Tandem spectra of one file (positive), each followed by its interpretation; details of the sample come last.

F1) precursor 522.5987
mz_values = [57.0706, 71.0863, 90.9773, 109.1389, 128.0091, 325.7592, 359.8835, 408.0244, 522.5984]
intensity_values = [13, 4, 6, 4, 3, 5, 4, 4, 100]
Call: Best ion formula, uncertain: C36H76N+. RT 7.5 min.

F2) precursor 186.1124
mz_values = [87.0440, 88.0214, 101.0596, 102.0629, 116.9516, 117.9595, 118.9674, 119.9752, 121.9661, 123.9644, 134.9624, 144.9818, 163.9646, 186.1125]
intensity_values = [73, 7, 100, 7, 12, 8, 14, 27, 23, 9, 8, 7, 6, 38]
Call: Best ion formula, uncertain: C9H16NO3+. RT 7.5 min.
Peak formulas, by exact mass: 87.0440 = C4H7O2+ loss of C5H9NO; 101.0596 = C5H9O2+ loss of C4H7NO; 186.1125 = C9H16NO3+ (precursor)

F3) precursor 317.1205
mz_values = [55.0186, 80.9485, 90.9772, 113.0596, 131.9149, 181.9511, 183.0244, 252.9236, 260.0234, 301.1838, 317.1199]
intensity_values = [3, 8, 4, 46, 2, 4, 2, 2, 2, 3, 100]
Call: C12H22NaO8+; most likely C12H22O8 as [M+Na]+. No structure assigned. Another ion of the same compound would help confirm this. RT 7.5 min.
Peak formulas, by exact mass: 55.0186 = C3H3O+; 113.0596 = C6H9O2+; 317.1199 = C12H22NaO8+ (precursor)

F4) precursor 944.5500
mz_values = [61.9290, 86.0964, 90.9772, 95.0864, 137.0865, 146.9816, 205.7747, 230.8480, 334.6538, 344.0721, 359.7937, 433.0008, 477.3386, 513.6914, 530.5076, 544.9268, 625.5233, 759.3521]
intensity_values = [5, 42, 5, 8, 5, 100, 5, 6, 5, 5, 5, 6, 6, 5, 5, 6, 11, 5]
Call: By mass alone: 95.0864 C7H11+, 86.0964 C5H12N+. RT 7.5 min.

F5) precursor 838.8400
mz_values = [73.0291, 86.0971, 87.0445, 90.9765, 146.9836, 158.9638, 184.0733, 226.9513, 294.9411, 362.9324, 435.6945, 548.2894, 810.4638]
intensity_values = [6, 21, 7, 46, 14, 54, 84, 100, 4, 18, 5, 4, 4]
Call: By mass alone: 87.0445 C4H7O2+, 86.0971 C5H12N+, 73.0291 C3H5O2+. RT 7.5 min.

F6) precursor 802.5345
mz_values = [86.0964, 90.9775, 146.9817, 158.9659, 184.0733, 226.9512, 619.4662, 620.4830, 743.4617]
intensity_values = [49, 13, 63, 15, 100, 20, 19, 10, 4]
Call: Best ion formula, uncertain: C44H78NNaO8P+. Likely class: Glycerophospholipids. RT 7.5 min.
Peak formulas, by exact mass: 86.0964 = C5H12N+; 146.9817 = C2H5NaO4P+; 743.4617 = C41H69NaO8P+ loss of C3H9N

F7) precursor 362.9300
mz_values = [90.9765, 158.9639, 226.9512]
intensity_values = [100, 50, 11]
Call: Probably not a sample metabolite as such: salt cluster ion, C2H9O10SNa6+. RT 7.5 min.

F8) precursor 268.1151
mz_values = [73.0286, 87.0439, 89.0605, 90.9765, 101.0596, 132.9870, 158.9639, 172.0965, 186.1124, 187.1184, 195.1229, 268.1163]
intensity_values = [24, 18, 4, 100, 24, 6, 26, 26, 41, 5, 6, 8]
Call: By mass alone: 87.0439 C4H7O2+, 73.0286 C3H5O2+. RT 7.5 min.

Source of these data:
Species: Homo sapiens
Instrument: Q Exactive
Preparation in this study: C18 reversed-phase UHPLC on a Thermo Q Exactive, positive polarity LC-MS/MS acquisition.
Material: blood plasma
Method: C18 RP-UHPLC, positive mode, Q Exactive
Project: ONR HumanStudy
Keywords: Sleep
